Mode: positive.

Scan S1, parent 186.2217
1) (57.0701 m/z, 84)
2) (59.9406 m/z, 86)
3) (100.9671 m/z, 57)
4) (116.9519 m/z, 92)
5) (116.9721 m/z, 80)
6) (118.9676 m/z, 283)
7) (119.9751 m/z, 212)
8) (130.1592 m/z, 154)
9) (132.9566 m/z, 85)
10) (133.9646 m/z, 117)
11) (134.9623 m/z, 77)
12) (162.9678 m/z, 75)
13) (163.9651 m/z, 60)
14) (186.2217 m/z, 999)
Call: The ion is C12H28N+. Retention 424 s.

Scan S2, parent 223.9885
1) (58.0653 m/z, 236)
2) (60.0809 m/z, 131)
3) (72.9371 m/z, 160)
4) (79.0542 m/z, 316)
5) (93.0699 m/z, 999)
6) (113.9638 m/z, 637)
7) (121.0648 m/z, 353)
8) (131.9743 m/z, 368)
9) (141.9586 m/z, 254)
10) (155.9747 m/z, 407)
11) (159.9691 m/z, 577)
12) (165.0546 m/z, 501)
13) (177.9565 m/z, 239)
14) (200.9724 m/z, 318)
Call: Likely inorganic or metal-containing ion. (p = 0.80). Retention 425 s.

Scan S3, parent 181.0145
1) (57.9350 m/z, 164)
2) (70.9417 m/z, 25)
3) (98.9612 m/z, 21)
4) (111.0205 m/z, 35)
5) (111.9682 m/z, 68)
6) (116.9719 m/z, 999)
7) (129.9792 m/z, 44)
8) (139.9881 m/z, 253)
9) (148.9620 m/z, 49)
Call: Likely inorganic or metal-containing ion. (p = 0.80). Retention 426 s.

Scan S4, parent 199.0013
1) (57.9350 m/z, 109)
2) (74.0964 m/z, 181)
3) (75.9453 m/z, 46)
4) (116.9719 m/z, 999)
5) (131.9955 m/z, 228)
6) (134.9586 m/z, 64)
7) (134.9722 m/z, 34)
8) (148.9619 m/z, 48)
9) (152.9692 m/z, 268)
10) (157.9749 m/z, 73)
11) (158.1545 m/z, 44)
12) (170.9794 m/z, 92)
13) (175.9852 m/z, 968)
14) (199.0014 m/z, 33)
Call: Likely inorganic or metal-containing ion. (p = 0.80). Retention 426 s.

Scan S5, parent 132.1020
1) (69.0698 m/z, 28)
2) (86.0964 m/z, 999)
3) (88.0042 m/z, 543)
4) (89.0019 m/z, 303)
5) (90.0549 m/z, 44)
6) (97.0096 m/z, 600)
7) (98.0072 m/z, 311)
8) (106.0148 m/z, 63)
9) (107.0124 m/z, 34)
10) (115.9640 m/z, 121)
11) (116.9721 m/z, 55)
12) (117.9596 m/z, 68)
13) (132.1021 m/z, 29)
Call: Ion C6H14NO2+, likely [M+H]+ of C6H13NO2; structure open. Much of the strong signal is not assigned to this ion. Retention 426 s.

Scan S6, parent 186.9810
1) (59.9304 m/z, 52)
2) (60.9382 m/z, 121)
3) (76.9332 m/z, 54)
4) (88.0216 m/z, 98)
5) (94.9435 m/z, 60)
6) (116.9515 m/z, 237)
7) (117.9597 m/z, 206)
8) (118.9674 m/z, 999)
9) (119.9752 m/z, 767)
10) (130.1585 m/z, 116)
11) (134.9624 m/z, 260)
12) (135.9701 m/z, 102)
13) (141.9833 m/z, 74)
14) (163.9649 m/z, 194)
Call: Likely inorganic or metal-containing ion. (p = 0.80). Retention 427 s.

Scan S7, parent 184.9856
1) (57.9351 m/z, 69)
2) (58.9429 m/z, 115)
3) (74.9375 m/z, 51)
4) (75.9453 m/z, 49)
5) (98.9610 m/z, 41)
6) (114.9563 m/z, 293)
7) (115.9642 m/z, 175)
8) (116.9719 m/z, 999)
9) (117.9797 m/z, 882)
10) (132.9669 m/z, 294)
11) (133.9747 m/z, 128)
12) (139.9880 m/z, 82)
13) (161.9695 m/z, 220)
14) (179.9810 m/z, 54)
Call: Likely inorganic or metal-containing ion. (p = 0.80). Retention 427 s.

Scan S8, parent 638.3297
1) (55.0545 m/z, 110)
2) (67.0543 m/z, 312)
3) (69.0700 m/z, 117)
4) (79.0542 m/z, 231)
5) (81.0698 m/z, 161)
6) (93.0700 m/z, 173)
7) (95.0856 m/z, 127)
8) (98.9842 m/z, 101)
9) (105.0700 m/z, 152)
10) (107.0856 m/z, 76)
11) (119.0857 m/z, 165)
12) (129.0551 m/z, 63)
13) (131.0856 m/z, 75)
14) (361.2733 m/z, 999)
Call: Likely the lipid LPI 20:4 (C29H49O12P, [M+NH4]+). (p = 0.89). Retention 427 s.
Annotated peaks: 55.0545 C4H7+; 67.0543 C5H7+; 69.0700 C5H9+; 79.0542 C6H7+; 81.0698 C6H9+; 93.0700 C7H9+; 95.0856 C7H11+; 98.9842 H4O4P+; 105.0700 C8H9+; 107.0856 C8H11+; 119.0857 C9H11+; 129.0551 C6H9O3+; 131.0856 C10H11+; 361.2733 C23H37O3+

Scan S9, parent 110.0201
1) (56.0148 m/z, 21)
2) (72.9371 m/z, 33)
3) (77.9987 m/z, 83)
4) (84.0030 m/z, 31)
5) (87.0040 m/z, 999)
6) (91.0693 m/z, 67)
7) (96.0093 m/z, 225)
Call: Probably not a sample metabolite as such: magnesium adduct ion, MgC2H4N3O+. (p = 0.92). Retention 428 s.

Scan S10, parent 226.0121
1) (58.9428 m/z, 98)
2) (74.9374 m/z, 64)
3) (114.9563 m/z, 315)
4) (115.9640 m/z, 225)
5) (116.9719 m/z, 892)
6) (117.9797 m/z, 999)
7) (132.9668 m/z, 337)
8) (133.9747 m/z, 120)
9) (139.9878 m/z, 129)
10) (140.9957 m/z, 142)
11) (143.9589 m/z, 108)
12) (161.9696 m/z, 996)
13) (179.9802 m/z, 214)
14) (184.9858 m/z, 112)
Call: Likely inorganic or metal-containing ion. (p = 0.80). Retention 428 s.

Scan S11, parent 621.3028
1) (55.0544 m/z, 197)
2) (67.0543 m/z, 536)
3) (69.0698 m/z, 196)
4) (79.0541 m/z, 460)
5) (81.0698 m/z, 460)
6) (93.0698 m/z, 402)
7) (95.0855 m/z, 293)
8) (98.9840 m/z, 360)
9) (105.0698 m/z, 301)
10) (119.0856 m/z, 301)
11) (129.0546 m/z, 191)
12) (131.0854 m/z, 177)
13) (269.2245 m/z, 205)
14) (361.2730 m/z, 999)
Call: Likely the lipid LPI 20:4 (C29H49O12P, [M+H]+). (p = 0.87). Retention 428 s.
Annotated peaks: 55.0544 C4H7+; 67.0543 C5H7+; 69.0698 C5H9+; 79.0541 C6H7+; 81.0698 C6H9+; 93.0698 C7H9+; 95.0855 C7H11+; 98.9840 H4O4P+; 105.0698 C8H9+; 119.0856 C9H11+; 129.0546 C6H9O3+; 131.0854 C10H11+; 361.2730 C23H37O3+

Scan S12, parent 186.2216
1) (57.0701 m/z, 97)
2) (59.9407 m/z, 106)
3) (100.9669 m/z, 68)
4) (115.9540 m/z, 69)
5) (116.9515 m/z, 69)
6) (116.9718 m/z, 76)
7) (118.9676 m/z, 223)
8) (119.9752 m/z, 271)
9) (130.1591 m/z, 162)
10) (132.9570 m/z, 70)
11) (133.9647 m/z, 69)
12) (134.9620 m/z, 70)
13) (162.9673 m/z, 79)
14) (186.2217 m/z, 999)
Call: The ion is C12H28N+. Retention 428 s.

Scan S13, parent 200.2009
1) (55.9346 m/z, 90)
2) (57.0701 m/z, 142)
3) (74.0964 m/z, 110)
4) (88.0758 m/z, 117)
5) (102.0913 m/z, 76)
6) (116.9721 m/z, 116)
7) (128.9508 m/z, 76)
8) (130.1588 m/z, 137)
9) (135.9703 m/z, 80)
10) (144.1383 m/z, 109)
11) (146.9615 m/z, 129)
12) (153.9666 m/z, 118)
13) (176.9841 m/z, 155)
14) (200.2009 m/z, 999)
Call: Ion C12H26NO+, likely [M+H]+ of C12H25NO; structure open. Retention 429 s.

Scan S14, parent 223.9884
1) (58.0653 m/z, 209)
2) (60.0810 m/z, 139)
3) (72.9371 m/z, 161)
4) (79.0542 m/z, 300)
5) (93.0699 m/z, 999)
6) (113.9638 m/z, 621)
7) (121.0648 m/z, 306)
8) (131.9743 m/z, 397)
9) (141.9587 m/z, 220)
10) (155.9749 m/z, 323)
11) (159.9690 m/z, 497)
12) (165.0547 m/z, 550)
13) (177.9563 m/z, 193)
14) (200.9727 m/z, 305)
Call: Likely inorganic or metal-containing ion. (p = 0.80). Retention 429 s.

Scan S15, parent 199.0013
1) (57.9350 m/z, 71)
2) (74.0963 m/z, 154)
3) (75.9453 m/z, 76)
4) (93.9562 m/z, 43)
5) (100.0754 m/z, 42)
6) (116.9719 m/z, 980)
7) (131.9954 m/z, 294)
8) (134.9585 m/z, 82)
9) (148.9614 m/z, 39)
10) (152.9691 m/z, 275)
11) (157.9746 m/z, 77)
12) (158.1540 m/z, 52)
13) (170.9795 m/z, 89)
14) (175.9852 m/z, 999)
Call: Likely inorganic or metal-containing ion. (p = 0.80). Retention 430 s.

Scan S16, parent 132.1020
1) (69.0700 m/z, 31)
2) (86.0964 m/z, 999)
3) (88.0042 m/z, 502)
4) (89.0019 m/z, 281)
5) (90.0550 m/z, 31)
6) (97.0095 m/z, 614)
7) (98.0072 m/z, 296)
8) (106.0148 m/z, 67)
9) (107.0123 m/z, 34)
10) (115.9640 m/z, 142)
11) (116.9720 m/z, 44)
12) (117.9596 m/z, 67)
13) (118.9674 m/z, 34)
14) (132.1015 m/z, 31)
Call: Ion C6H14NO2+, likely [M+H]+ of C6H13NO2; structure open. Much of the strong signal is not assigned to this ion. Retention 430 s.

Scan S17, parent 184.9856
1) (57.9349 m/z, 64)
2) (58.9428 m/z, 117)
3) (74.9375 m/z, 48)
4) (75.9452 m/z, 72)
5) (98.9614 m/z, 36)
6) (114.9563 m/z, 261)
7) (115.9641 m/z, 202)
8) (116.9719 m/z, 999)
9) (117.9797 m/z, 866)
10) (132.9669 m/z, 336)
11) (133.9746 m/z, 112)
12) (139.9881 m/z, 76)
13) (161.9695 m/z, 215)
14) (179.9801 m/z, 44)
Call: Likely inorganic or metal-containing ion. (p = 0.80). Retention 431 s.

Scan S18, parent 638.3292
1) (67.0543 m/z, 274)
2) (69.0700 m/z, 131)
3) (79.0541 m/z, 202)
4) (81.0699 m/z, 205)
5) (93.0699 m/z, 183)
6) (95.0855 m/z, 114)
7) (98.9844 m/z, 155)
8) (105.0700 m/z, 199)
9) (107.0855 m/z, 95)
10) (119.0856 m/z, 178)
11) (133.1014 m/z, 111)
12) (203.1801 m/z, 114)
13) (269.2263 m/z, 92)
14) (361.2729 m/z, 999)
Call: Likely the lipid LPI 20:4 (C29H49O12P, [M+NH4]+). (p = 0.88). Retention 432 s.
Annotated peaks: 67.0543 C5H7+; 69.0700 C5H9+; 79.0541 C6H7+; 81.0699 C6H9+; 93.0699 C7H9+; 95.0855 C7H11+; 98.9844 H4O4P+; 105.0700 C8H9+; 107.0855 C8H11+; 119.0856 C9H11+; 133.1014 C10H13+; 203.1801 C15H23+; 269.2263 C20H29+; 361.2729 C23H37O3+

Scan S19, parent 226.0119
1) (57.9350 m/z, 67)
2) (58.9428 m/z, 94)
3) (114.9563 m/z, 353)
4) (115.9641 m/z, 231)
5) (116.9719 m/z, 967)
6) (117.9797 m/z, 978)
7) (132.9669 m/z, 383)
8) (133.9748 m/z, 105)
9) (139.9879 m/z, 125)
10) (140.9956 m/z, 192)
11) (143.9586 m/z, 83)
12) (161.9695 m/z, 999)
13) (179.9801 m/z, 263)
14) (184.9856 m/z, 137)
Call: Likely inorganic or metal-containing ion. (p = 0.80). Retention 432 s.

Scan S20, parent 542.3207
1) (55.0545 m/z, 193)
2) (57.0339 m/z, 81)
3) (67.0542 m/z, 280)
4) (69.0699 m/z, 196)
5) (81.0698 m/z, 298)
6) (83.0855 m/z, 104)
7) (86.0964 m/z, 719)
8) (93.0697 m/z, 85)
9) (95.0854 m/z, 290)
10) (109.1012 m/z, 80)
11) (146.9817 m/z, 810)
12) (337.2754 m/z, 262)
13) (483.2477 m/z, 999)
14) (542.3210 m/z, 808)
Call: Likely the lipid LPC 18:2 (C26H50NO7P, [M+Na]+). (p = 0.85). Retention 432 s.
Annotated peaks: 55.0545 C4H7+; 57.0339 C3H5O+; 67.0542 C5H7+; 69.0699 C5H9+; 81.0698 C6H9+; 83.0855 C6H11+; 86.0964 C5H12N+; 93.0697 C7H9+; 95.0854 C7H11+; 109.1012 C8H13+; 146.9817 C2H5NaO4P+; 337.2754 C24H35N+•; 483.2477 C23H41NaO7P+ loss of C3H9N; 542.3210 C26H50NNaO7P+ (precursor)

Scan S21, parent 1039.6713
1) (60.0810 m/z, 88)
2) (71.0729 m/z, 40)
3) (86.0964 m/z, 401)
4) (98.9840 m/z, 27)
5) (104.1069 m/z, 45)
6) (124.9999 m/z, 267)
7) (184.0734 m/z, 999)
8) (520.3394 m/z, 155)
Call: Tentative composition C52H101N2O14P2+. (p = 0.78). Retention 433 s.
Annotated peaks: 60.0810 C3H10N+; 86.0964 C5H12N+; 104.1069 C5H14NO+; 124.9999 C2H6O4P+; 184.0734 C5H15NO4P+

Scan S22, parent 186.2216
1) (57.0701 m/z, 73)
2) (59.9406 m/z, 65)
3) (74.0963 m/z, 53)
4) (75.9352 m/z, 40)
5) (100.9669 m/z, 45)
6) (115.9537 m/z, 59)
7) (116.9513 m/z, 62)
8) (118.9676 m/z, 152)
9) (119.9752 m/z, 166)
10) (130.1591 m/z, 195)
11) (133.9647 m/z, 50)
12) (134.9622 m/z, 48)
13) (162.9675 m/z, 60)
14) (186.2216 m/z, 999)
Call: The ion is C12H28N+. Retention 433 s.

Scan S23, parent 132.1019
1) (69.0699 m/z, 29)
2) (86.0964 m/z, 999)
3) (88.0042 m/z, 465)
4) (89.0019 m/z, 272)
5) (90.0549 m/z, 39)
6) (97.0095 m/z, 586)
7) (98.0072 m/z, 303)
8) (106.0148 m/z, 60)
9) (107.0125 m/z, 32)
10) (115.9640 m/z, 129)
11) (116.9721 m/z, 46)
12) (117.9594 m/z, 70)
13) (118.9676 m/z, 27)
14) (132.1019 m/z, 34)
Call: Tentatively Leucine, CC(C)CC(N)C(=O)O or a related isomer (C6H13NO2, [M+H]+). Much of the strong signal is not assigned to this ion. Retention 434 s.

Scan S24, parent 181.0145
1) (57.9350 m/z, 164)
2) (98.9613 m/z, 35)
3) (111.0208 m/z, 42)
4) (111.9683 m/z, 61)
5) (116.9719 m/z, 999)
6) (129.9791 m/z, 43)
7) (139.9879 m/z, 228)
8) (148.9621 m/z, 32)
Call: Likely inorganic or metal-containing ion. (p = 0.80). Retention 434 s.

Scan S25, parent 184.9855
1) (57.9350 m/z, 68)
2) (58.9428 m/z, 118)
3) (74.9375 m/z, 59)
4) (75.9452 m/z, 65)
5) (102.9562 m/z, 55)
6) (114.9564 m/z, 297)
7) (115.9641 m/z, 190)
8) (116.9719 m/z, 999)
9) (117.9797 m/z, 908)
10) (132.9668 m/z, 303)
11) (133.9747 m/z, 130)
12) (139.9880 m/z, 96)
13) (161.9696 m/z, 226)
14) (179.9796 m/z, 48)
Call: Likely inorganic or metal-containing ion. (p = 0.80). Retention 435 s.

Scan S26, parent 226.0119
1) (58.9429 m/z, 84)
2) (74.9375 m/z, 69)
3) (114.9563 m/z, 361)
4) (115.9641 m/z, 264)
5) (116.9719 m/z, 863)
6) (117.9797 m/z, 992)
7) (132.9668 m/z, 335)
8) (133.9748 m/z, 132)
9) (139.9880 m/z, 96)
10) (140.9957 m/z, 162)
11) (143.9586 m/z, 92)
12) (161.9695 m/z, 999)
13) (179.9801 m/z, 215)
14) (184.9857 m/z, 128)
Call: Likely inorganic or metal-containing ion. (p = 0.80). Retention 436 s.

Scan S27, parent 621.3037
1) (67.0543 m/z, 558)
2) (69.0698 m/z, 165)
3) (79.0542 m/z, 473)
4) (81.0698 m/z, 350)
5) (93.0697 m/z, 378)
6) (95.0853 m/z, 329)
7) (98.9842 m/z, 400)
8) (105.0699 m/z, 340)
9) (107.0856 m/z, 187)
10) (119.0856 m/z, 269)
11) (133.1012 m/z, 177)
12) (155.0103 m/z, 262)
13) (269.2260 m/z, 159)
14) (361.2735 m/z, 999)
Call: Likely the lipid LPI 20:4 (C29H49O12P, [M+H]+). (p = 0.87). Retention 436 s.
Annotated peaks: 67.0543 C5H7+; 69.0698 C5H9+; 79.0542 C6H7+; 81.0698 C6H9+; 93.0697 C7H9+; 95.0853 C7H11+; 98.9842 H4O4P+; 105.0699 C8H9+; 107.0856 C8H11+; 119.0856 C9H11+; 133.1012 C10H13+; 155.0103 C3H8O5P+; 269.2260 C20H29+; 361.2735 C23H37O3+

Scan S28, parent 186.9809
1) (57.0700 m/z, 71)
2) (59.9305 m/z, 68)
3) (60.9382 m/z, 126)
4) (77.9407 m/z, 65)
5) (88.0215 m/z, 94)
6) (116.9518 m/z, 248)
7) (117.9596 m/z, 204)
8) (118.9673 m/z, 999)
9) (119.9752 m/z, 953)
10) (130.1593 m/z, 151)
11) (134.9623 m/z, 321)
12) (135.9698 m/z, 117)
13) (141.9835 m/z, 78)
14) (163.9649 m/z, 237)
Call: Likely inorganic or metal-containing ion. (p = 0.80). Retention 436 s.

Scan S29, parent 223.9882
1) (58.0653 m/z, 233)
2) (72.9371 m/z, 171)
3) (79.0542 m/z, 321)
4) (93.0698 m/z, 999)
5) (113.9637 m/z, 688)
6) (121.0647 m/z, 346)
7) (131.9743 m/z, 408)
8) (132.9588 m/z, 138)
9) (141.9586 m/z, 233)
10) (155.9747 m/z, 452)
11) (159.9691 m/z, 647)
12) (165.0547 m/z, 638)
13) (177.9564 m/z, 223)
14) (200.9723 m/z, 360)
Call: Likely inorganic or metal-containing ion. (p = 0.80). Retention 437 s.

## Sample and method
Source: Mus musculus
Acquired on: Q Exactive
Sample: material: ileum; extract: 70% methanol
Study: BAAT knockout mouse metabolome
